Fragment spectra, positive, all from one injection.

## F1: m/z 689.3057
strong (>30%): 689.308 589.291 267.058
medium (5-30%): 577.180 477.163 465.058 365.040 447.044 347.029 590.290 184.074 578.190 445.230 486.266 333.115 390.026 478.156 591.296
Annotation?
Unknown. Retention time: 409 s.

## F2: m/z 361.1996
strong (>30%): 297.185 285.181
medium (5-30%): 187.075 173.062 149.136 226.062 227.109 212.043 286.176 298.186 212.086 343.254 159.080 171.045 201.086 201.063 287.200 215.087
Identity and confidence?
Best ion formula, uncertain: C21H29O5+. Much of the strong signal is not assigned to this ion. Retention time: 317 s.

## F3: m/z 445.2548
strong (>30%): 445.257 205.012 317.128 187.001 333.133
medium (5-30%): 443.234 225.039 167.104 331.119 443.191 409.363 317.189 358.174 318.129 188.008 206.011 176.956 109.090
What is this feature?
Best ion formula, uncertain: C24H38NaO6+. Retention time: 391 s.

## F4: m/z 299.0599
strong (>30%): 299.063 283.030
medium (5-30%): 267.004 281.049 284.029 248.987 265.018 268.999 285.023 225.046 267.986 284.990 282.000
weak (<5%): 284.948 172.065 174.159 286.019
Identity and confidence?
Precursor loses H2O to 281.049. Retention time: 363 s.

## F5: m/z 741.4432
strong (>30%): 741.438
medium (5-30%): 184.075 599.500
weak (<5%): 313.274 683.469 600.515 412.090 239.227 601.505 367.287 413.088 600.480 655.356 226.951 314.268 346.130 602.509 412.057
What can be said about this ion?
Best ion formula, uncertain: C38H66N2O10P+. Estimated probability 0.59. Retention time: 389 s.
Peaks:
  741.438: precursor
  655.356: C34H56O10P+ (loss of C4H10N2)
  314.268: C18H36NO3+

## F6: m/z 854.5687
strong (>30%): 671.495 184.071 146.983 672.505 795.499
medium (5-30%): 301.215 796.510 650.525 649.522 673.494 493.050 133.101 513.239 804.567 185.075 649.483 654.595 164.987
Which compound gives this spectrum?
Composition C48H82NNaO8P+; not identified further. Estimated probability 0.91. Retention time: 448 s.
Peaks:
  795.499: C45H73NaO8P+ (loss of C3H9N)
  513.239: C27H39NaO6P+
  133.101: C10H13+

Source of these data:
Source given for the study: animalia
Instrument: maXis
Preparation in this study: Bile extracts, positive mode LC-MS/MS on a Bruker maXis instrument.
Method: positive mode LC-MS/MS, maXis
Material: bile
Study: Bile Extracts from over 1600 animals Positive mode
Tags: Bile Acids, Animals, Bile Salts
Accession: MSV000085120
